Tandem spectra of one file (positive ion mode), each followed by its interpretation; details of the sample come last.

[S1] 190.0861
121.0844 [999]
120.0810 [507] C8H10N+ loss of C3H2O2
145.0649 [506] C10H9O+ loss of CH3NO
133.1012 [485]
163.0752 [373] C10H11O2+ loss of HCN
131.0857 [268] C10H11+ loss of CHNO2
107.0859 [266] C8H11+ loss of C3HNO2
91.0547 [244] C7H7+ loss of C4H5NO2
173.1325 [236]
105.0702 [225] C8H9+ loss of C3H3NO2
145.1012 [212]
121.1012 [196]
117.0701 [176] C9H9+ loss of C2H3NO2
93.0704 [172] C7H9+ loss of C4H3NO2
119.0857 [144] C9H11+ loss of C2HNO2
95.0859 [139]
135.1169 [135]
135.0807 [123] C9H11O+ loss of C2HNO
81.0705 [117] C6H9+ loss of C5H3NO2
79.0548 [99] C6H7+ loss of C5H5NO2
149.1326 [94]
147.0805 [92] C10H11O+ loss of HNCO
149.0964 [89]
149.0599 [84] C9H9O2+ loss of C2H3N
95.0496 [72] C6H7O+ loss of C5H5NO
168.0676 [70]
107.0494 [70] C7H7O+ loss of C4H5NO
163.1116 [67]
-> Tentative composition C11H12NO2+. Eluted at 9.4 min.

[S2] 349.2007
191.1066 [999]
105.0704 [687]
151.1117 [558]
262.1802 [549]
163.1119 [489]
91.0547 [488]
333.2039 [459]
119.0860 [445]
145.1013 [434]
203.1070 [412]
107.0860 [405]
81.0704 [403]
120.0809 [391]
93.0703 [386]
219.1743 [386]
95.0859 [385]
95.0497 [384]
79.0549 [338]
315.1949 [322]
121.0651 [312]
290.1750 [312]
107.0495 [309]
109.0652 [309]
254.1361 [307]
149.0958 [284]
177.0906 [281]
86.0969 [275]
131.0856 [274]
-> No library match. No confident formula. Small ions: 163.1119 C11H15O+, 151.1117 C10H15O+, 145.1013 C11H13+, 131.0856 C10H11+, 121.0651 C8H9O+, 120.0809 C8H10N+, 119.0860 C9H11+, 109.0652 C7H9O+, 107.0860 C8H11+, 107.0495 C7H7O+, 105.0704 C8H9+, 95.0859 C7H11+, 95.0497 C6H7O+, 93.0703 C7H9+, 91.0547 C7H7+, 86.0969 C5H12N+, 81.0704 C6H9+, 79.0549 C6H7+. Eluted at 9.4 min.

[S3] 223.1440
197.1551 [999]
167.0634 [758]
207.0223 [673]
125.0600 [535] C7H9O2+ loss of C5H10N2
169.0855 [442]
207.1521 [363]
83.0861 [344] C6H11+ loss of C6H8N2O2
135.0553 [323] C7H7N2O+ loss of C5H12O
81.0705 [317] C6H9+ loss of C6H10N2O2
95.0860 [314] C7H11+ loss of C5H8N2O2
82.0657 [299] C5H8N+ loss of C7H11NO2
109.0652 [284] C7H9O+ loss of C5H10N2O
195.1492 [279] C11H19N2O+ loss of CO
97.0652 [268] C6H9O+ loss of C6H10N2O
169.0979 [265] C8H13N2O2+ loss of C4H6
184.1697 [247]
151.0751 [243] C9H11O2+ loss of C3H8N2
113.0600 [212] C6H9O2+ loss of C6H10N2
169.1611 [185]
123.0806 [184] C8H11O+ loss of C4H8N2O
167.1543 [177] C10H19N2+ loss of C2O2
119.0857 [172] C9H11+ loss of C3H8N2O2
95.0497 [167] C6H7O+ loss of C6H12N2O
196.1526 [161]
83.0690 [159]
151.0867 [155] C8H11N2O+ loss of C4H8O
105.0704 [152] C8H9+ loss of C4H10N2O2
93.0704 [145] C7H9+ loss of C5H10N2O2
-> Composition C12H19N2O2+; not identified further. Likely class: Carboxylic acids and derivatives. A better scan would help confirm this. Eluted at 9.4 min.

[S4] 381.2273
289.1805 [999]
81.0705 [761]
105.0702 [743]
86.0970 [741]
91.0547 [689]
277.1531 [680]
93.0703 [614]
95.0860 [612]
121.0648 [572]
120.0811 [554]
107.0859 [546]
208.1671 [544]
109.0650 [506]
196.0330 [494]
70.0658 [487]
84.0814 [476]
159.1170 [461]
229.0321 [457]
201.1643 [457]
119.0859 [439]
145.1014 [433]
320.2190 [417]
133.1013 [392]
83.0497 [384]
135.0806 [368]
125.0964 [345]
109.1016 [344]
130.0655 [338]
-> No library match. No confident formula. Mass differences fit C6H12O6 to 201.1643. Small ions: 159.1170 C12H15+, 145.1014 C11H13+, 135.0806 C9H11O+, 133.1013 C10H13+, 130.0655 C9H8N+, 125.0964 C8H13O+, 121.0648 C8H9O+, 120.0811 C8H10N+, 119.0859 C9H11+, 109.1016 C8H13+, 109.0650 C7H9O+, 107.0859 C8H11+, 105.0702 C8H9+, 95.0860 C7H11+, 93.0703 C7H9+, 91.0547 C7H7+, 86.0970 C5H12N+, 84.0814 C5H10N+, 83.0497 C5H7O+, 81.0705 C6H9+, 70.0658 C4H8N+. Eluted at 9.4 min.

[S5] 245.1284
200.0591 [999]
231.1082 [845]
170.0601 [640] C11H8NO+ loss of C3H9NO
121.0651 [632] C8H9O+ loss of C6H8N2O
228.1021 [537] C14H14NO2+ loss of NH3
200.1064 [425] C13H14NO+ loss of CH3NO
120.0810 [377] C8H10N+ loss of C6H7NO2
228.0662 [368]
121.0845 [296]
228.1160 [284]
182.1540 [277]
70.0658 [260] C4H8N+ loss of C10H9NO2
218.0687 [246]
210.0550 [241]
139.0866 [211] C7H11N2O+ loss of C7H6O
144.0808 [195] C10H10N+ loss of C4H7NO2
140.0904 [193]
202.1362 [193]
230.1014 [179]
98.0605 [177] C5H8NO+ loss of C9H9NO
91.0547 [168] C7H7+ loss of C7H10N2O2
172.1120 [163] C12H14N+ loss of C2H3NO2
105.0702 [162] C8H9+ loss of C6H8N2O2
86.0971 [158] C5H12N+ loss of C9H5NO2
182.0472 [157]
186.0915 [147] C12H12NO+ loss of C2H5NO
172.0758 [140] C11H10NO+ loss of C3H7NO
81.0342 [134] C5H5O+ loss of C9H12N2O
-> Tentative composition C14H17N2O2+. Eluted at 9.4 min.

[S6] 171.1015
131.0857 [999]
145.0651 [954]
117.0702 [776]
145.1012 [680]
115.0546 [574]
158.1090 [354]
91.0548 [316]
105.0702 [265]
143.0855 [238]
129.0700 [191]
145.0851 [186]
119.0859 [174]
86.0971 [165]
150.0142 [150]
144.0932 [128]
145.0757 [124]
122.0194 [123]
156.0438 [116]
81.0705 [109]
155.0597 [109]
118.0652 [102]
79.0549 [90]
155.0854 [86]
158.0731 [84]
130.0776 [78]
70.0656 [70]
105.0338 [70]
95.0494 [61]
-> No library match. No confident formula. Mass differences fit 3 H2O to 117.0702. Small ions: 119.0859 C9H11+, 105.0702 C8H9+, 95.0494 C6H7O+, 81.0705 C6H9+, 79.0549 C6H7+. Eluted at 9.5 min.

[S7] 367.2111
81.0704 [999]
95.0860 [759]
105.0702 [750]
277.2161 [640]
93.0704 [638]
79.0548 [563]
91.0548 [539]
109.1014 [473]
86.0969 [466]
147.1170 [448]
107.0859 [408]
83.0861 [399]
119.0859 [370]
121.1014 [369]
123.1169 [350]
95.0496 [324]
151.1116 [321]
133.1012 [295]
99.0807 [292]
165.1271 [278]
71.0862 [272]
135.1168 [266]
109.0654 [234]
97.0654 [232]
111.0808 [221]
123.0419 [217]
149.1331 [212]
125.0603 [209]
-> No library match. No confident formula. Small ions: 151.1116 C10H15O+, 149.1331 C11H17+, 147.1170 C11H15+, 135.1168 C10H15+, 133.1012 C10H13+, 125.0603 C7H9O2+, 123.1169 C9H15+, 121.1014 C9H13+, 119.0859 C9H11+, 111.0808 C7H11O+, 109.1014 C8H13+, 109.0654 C7H9O+, 107.0859 C8H11+, 105.0702 C8H9+, 99.0807 C6H11O+, 97.0654 C6H9O+, 95.0860 C7H11+, 95.0496 C6H7O+, 93.0704 C7H9+, 91.0548 C7H7+, 86.0969 C5H12N+, 83.0861 C6H11+, 81.0704 C6H9+, 79.0548 C6H7+, 71.0862 C5H11+. Eluted at 9.5 min.

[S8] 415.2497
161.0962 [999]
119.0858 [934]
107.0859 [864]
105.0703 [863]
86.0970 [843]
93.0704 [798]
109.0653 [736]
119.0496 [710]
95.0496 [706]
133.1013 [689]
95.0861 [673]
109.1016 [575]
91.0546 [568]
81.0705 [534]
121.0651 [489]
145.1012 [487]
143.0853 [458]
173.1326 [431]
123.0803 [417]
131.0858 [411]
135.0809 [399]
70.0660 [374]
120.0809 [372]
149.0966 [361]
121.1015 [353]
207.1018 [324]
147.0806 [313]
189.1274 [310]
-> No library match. Candidate ion formulas, none certain: C26H31N4O+ 0.29. Small ions: 173.1326 C13H17+, 149.0966 C10H13O+, 145.1012 C11H13+, 143.0853 C11H11+, 135.0809 C9H11O+, 133.1013 C10H13+, 131.0858 C10H11+, 123.0803 C8H11O+, 121.1015 C9H13+, 121.0651 C8H9O+, 120.0809 C8H10N+, 119.0858 C9H11+, 109.1016 C8H13+, 109.0653 C7H9O+, 107.0859 C8H11+, 105.0703 C8H9+, 95.0861 C7H11+, 95.0496 C6H7O+, 93.0704 C7H9+, 91.0546 C7H7+, 86.0970 C5H12N+, 81.0705 C6H9+. Eluted at 9.6 min.

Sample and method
Instrument: Q Exactive
Run details: medium: MYM; run type: medium control; extract: methanol
Title: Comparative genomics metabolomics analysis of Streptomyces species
